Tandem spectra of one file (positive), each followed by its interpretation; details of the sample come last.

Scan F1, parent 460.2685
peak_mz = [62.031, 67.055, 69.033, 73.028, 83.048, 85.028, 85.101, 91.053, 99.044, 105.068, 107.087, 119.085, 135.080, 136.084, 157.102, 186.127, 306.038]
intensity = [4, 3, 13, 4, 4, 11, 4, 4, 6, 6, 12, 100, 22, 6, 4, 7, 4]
assignment = ["", "", "C4H5O+", "C3H5O2+", "", "C4H5O2+", "C6H13+", "C7H7+", "C5H7O2+", "", "", "C9H11+", "C9H11O+", "", "", "", ""]
Annotation: The ion is C26H38NO6+. This scan alone may not settle the call. (p = 0.92). RT = 16.2 min

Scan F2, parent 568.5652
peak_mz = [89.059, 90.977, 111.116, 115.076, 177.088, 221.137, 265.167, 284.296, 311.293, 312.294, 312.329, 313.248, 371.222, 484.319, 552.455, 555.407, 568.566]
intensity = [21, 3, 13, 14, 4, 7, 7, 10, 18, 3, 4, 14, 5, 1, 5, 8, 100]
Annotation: Tentative composition C36H74NO3+. RT = 16.2 min

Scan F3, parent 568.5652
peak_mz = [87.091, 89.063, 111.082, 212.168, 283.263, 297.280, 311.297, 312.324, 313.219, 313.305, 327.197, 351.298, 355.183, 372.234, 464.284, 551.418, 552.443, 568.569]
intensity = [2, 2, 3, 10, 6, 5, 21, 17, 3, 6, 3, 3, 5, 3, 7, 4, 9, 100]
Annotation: Tentative composition C36H74NO3+. This scan alone may not settle the call. RT = 16.3 min

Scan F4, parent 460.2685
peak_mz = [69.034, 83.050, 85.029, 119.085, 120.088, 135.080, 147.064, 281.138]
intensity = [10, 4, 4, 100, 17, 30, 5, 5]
assignment = ["C4H5O+", "", "", "C9H11+", "", "C9H11O+", "", "C15H21O5+"]
Annotation: The ion is C26H38NO6+. This scan alone may not settle the call. (p = 0.91). RT = 16.3 min

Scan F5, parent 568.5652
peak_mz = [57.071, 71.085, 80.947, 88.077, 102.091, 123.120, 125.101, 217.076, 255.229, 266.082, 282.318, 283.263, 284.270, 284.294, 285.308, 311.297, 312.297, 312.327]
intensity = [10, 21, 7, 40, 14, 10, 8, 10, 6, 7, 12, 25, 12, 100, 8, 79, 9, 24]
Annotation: Tentative composition C36H74NO3+. This scan alone may not settle the call. RT = 16.2 min

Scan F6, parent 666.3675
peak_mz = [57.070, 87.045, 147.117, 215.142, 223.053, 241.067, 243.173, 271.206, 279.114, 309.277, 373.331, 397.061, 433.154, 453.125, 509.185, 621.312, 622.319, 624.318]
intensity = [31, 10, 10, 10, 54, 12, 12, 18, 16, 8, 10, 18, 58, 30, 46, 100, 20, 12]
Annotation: Mass differences fit C2H7N to 621.312. Small ions: 147.117 C11H15+, 87.045 C4H7O2+, 57.070 C4H9+. RT = 16.1 min

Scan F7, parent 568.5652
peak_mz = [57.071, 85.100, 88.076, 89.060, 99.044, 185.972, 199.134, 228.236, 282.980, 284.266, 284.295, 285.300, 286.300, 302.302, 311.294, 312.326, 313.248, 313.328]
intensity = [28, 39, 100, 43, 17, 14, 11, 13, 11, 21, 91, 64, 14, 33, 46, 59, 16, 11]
assignment = ["", "", "C4H10NO+", "", "C5H7O2+", "", "C11H19O3+", "", "", "", "C18H38NO+", "", "", "", "", "C20H42NO+", "", ""]
Annotation: Tentative composition C36H74NO3+. This scan alone may not settle the call. (p = 0.89). RT = 16.2 min

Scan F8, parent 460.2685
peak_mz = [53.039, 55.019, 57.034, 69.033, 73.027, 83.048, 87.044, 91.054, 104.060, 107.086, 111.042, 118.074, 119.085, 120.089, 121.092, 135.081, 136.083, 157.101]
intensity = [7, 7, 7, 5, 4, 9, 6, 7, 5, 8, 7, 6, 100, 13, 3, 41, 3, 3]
assignment = ["C4H5+", "C3H3O+", "C3H5O+", "C4H5O+", "", "", "C4H7O2+", "C7H7+", "", "C8H11+", "", "", "C9H11+", "", "", "C9H11O+", "", ""]
Annotation: Tentative composition C26H38NO6+. This scan alone may not settle the call. (p = 0.79). RT = 16.1 min

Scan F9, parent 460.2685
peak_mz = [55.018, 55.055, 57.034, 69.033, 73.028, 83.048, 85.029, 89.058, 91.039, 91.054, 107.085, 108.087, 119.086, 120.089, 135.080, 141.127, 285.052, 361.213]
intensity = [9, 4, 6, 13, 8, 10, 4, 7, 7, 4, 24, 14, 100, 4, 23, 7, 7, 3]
assignment = ["C3H3O+", "", "C3H5O+", "C4H5O+", "C3H5O2+", "C5H7O+", "", "", "C3H7O3+", "", "C8H11+", "", "C9H11+", "", "", "C9H17O+", "", ""]
Annotation: The ion is C26H38NO6+. This scan alone may not settle the call. (p = 0.92). RT = 16.3 min

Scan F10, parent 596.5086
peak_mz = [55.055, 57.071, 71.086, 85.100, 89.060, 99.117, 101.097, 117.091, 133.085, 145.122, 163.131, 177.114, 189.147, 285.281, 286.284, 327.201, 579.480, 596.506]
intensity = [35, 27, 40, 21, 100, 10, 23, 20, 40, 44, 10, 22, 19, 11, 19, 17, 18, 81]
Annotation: Small ions: 117.091 C6H13O2+, 99.117 C7H15+, 89.060 C4H9O2+, 55.055 C4H7+. RT = 16.2 min

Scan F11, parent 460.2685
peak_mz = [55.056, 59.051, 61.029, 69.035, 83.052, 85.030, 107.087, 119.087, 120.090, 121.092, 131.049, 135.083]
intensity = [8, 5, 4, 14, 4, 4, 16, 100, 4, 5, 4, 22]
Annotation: The ion is C26H38NO6+. This scan alone may not settle the call. Much of the strong signal is not assigned to this ion. RT = 16.2 min

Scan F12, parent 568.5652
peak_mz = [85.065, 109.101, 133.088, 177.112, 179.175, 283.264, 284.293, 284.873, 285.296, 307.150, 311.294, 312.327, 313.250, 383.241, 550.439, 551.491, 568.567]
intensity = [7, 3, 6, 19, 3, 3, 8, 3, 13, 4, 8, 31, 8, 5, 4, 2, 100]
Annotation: Tentative composition C36H74NO3+. RT = 16.2 min

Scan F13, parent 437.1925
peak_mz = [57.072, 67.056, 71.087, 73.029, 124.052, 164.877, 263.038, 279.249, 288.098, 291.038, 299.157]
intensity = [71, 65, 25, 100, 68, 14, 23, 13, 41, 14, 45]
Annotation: Tentative composition C24H30NaO6+. This ion alone may not settle the call. Much of the strong signal is not assigned to this ion. RT = 16.2 min

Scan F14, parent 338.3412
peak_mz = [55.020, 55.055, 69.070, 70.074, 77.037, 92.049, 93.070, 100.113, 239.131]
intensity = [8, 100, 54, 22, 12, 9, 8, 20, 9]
assignment = ["", "C4H7+", "C5H9+", "", "", "", "C7H9+", "", ""]
Annotation: Tentative composition C22H44NO+. (p = 0.80). RT = 16.2 min

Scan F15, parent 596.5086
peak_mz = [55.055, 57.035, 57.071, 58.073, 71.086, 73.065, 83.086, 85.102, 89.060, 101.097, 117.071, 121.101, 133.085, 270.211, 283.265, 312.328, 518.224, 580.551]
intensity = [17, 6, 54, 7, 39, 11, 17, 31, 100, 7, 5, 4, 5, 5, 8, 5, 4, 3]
assignment = ["", "", "C4H9+", "", "C5H11+", "C4H9O+", "C6H11+", "C6H13+", "", "C6H13O+", "C9H9+", "", "", "", "", "C20H42NO+", "", ""]
Annotation: Likely formula C32H66O8 ([M+NH4]+, ion C32H70NO8+). Likely class: Organooxygen compounds. (p = 0.82). RT = 16.1 min.
Structure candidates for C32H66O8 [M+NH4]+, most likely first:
0.49 CCCCCCCCCCCCCCCCCCOCCOCCOCCOCCOCCOCCOCCO
0.51 other

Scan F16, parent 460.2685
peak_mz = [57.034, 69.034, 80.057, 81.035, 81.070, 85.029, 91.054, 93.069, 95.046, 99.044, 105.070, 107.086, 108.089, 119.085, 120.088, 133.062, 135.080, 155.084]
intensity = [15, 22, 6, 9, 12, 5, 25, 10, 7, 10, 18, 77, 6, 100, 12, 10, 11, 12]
assignment = ["C3H5O+", "C4H5O+", "", "C5H5O+", "C6H9+", "C4H5O2+", "C7H7+", "C7H9+", "", "C5H7O2+", "C8H9+", "C8H11+", "", "C9H11+", "", "", "C9H11O+", ""]
Annotation: The ion is C26H38NO6+. This scan alone may not settle the call. (p = 0.92). RT = 16.3 min

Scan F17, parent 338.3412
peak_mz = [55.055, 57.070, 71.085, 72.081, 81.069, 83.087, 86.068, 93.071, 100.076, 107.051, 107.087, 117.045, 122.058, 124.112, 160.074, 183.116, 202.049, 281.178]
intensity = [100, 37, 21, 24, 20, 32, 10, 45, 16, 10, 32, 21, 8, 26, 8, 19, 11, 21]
assignment = ["C4H7+", "C4H9+", "C5H11+", "C4H10N+", "C6H9+", "", "", "C7H9+", "C5H10NO+", "", "", "", "", "C8H14N+", "", "", "", ""]
Annotation: Tentative composition C22H44NO+. (p = 0.75). RT = 16.2 min

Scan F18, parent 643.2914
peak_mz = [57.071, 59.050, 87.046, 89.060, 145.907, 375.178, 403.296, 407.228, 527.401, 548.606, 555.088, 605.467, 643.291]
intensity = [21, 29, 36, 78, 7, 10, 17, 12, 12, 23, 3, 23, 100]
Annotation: Tentative composition C33H50NaO7P2+. This ion alone may not settle the call. RT = 16.1 min

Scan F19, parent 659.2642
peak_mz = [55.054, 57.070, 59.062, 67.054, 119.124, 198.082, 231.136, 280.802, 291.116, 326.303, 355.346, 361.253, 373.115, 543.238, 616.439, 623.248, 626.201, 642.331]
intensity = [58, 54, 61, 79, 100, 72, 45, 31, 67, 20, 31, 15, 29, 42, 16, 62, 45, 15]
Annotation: Small ions: 67.054 C5H7+, 57.070 C4H9+, 55.054 C4H7+. RT = 16.1 min

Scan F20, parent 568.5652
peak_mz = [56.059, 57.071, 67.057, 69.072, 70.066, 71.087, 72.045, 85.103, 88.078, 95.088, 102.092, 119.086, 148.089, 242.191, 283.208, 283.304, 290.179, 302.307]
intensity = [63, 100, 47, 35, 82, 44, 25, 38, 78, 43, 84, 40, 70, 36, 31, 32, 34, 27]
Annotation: Tentative composition C36H74NO3+. Much of the strong signal is not assigned to this ion. RT = 16.3 min

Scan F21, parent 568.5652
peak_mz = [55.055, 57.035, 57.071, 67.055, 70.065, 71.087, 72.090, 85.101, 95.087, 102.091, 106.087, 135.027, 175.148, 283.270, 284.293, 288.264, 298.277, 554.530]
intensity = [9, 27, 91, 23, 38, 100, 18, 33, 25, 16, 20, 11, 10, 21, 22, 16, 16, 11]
assignment = ["C4H7+", "", "C4H9+", "C5H7+", "", "", "", "C6H13+", "C7H11+", "", "", "", "C13H19+", "", "", "", "", ""]
Annotation: Tentative composition C36H74NO3+. (p = 0.80). RT = 16.2 min

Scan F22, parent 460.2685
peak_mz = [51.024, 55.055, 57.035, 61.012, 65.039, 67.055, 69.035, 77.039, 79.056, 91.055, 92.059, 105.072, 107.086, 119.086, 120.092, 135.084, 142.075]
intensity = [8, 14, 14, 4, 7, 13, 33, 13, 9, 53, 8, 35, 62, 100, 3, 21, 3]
assignment = ["", "C4H7+", "", "", "C5H5+", "C5H7+", "", "C6H5+", "", "C7H7+", "", "", "C8H11+", "C9H11+", "", "", ""]
Annotation: The ion is C26H38NO6+. This scan alone may not settle the call. (p = 0.92). RT = 16.1 min

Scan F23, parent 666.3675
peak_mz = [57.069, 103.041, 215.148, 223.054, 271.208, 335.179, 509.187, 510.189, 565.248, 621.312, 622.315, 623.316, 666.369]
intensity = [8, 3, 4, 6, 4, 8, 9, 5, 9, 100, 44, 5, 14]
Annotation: Mass differences fit C2H7N to 621.312. Small ions: 57.069 C4H9+. RT = 16.1 min

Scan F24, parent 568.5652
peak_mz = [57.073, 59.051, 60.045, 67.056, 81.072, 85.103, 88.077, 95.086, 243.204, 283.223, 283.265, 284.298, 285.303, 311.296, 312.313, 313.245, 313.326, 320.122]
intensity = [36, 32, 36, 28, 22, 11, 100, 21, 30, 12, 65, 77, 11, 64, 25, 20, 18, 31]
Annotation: Tentative composition C36H74NO3+. Much of the strong signal is not assigned to this ion. RT = 16.3 min

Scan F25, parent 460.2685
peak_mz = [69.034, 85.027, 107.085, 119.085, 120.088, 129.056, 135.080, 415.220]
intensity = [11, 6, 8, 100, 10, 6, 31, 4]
assignment = ["C4H5O+", "", "", "C9H11+", "", "", "C9H11O+", ""]
Annotation: The ion is C26H38NO6+. This scan alone may not settle the call. (p = 0.92). RT = 16.2 min

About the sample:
Sample origin: Tolypocladium inflatum
Acquired on: 6545 Q-TOF LC/MS
Preparation in this study: Fungal extracts were prefractionated and further separated by HPLC; fractions analysed on an Agilent 6545 Q-TOF LC/MS.
Dataset: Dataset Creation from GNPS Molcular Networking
